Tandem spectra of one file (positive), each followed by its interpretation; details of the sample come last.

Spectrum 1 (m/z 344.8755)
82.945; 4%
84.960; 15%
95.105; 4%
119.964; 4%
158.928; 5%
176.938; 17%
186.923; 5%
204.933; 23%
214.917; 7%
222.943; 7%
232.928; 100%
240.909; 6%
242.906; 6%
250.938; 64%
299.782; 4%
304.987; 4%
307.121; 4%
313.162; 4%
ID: Reads as inorganic or metal-containing ion. RT 0.2 min.

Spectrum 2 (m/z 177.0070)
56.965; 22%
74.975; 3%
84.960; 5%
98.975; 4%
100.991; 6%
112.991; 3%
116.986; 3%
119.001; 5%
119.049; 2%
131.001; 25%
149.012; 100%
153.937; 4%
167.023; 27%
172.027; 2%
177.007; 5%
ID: Reads as calcium adduct ion (CaC4H9O5+). RT 0.3 min.

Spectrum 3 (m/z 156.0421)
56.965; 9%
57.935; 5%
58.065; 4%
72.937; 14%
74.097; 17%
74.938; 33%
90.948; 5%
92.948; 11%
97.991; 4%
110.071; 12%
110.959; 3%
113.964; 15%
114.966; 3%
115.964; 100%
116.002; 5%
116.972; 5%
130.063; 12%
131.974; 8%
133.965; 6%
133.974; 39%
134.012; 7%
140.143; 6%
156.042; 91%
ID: Reads as inorganic or metal-containing ion. RT 0.2 min.

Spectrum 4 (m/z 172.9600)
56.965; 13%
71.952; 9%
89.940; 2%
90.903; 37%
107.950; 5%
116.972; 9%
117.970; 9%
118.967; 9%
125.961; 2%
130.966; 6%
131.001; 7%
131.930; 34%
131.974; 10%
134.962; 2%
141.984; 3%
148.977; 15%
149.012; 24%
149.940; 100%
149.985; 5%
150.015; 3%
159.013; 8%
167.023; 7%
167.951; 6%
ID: Reads as inorganic or metal-containing ion. RT 0.3 min.

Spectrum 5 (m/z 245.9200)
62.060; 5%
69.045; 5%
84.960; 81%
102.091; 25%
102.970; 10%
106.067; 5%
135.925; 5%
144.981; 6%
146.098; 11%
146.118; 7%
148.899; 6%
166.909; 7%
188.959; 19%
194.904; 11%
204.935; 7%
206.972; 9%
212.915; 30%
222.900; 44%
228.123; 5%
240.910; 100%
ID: Reads as inorganic or metal-containing ion. RT 0.3 min.

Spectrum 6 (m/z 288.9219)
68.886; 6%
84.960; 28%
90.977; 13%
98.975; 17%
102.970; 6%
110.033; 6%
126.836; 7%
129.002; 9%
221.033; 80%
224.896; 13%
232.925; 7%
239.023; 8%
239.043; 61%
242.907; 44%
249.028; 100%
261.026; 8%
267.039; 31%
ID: Reads as inorganic or metal-containing ion. RT 0.3 min.

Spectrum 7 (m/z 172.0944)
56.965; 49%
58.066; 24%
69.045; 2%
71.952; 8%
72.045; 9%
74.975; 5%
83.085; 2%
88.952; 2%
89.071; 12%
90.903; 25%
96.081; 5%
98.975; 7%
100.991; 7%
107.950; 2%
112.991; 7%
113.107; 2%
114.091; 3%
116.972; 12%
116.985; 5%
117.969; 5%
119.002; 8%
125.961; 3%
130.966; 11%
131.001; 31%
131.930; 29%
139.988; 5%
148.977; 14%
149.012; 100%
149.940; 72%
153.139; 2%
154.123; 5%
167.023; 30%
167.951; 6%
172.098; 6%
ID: Composition C6H15NNaO3+; not identified further. This ion alone may not settle the call. Some main peaks are unassigned, so the spectrum may be mixed. RT 0.3 min.

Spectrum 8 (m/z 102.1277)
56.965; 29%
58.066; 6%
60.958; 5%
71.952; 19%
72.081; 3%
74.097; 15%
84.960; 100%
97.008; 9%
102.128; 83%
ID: Composition C6H16N+; not identified further. Some main peaks are unassigned, so the spectrum may be mixed. RT 0.3 min.

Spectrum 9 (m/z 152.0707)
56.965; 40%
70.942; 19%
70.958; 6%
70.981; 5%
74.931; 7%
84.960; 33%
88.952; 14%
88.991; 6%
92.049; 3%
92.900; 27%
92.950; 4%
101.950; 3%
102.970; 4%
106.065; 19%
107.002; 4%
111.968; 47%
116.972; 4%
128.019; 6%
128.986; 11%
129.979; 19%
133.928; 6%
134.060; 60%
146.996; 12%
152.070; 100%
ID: Composition C8H10NO2+; not identified further. Some main peaks are unassigned, so the spectrum may be mixed. RT 0.3 min.

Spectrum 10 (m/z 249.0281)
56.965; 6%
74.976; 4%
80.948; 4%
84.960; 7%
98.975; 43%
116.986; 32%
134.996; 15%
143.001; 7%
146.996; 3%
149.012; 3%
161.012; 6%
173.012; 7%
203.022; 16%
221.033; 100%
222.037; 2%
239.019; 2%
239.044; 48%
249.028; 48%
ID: Reads as calcium adduct ion (CaC7H13O7+). RT 0.3 min.

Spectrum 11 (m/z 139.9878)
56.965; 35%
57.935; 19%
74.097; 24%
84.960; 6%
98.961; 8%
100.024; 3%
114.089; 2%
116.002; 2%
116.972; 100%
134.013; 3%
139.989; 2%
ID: Reads as inorganic or metal-containing ion. RT 0.2 min.

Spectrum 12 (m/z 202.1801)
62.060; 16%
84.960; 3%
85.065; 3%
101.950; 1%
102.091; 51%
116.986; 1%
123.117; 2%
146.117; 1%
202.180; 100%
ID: Likely 4-Hydroxy-1-(2-hydroxyethyl)-2,2,6,6-tetramethylpiperidine, CC1(C)CC(O)CC(C)(C)N1CCO (C11H23NO2, [M+H]+). RT 0.3 min.
Ranked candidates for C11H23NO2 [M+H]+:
  4-Hydroxy-1-(2-hydroxyethyl)-2,2,6,6-tetramethylpiperidine, CC1(C)CC(O)CC(C)(C)N1CCO 0.78
  1-(2-hydroxyethyl)-2,2,5,6-tetramethylpiperidin-4-ol, CC1C(O)CC(C)(C)N(CCO)C1C 0.04
  1-(2-hydroxyethyl)-2,2,5,5-tetramethylpiperidin-4-ol, CC1(C)CN(CCO)C(C)(C)CC1O 0.04
  something else 0.14
Assigned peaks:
  62.060 = C2H8NO+
  85.065 = C5H9O+
  102.091 = C5H12NO+
  202.180 = C11H24NO2+ precursor

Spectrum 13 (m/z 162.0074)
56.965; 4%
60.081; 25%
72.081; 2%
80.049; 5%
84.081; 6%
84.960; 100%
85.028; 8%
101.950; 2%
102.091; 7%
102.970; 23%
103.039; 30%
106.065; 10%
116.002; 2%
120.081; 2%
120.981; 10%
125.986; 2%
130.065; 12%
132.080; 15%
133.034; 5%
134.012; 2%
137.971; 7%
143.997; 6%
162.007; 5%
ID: Reads as calcium adduct ion (CaC3H8NO4+). RT 0.3 min.

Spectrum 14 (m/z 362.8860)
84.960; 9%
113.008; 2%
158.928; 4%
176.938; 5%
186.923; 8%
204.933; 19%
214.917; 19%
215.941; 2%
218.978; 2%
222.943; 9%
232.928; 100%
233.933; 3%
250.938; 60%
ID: Reads as inorganic or metal-containing ion. RT 0.2 min.

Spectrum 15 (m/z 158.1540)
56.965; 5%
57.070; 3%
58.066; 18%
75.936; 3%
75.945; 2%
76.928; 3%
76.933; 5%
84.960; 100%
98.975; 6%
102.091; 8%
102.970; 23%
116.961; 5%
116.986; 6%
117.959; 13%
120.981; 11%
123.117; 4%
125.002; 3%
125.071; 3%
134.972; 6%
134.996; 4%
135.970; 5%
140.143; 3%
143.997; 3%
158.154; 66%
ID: Composition C9H20NO+; not identified further. This scan alone may not settle the call. Some main peaks are unassigned, so the spectrum may be mixed. RT 0.3 min.

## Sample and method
Instrument: Q Exactive
Run type: blank
Method: C18 positive mode Q Exactive
Dataset: ONR Primary - Human-Plasma
Repository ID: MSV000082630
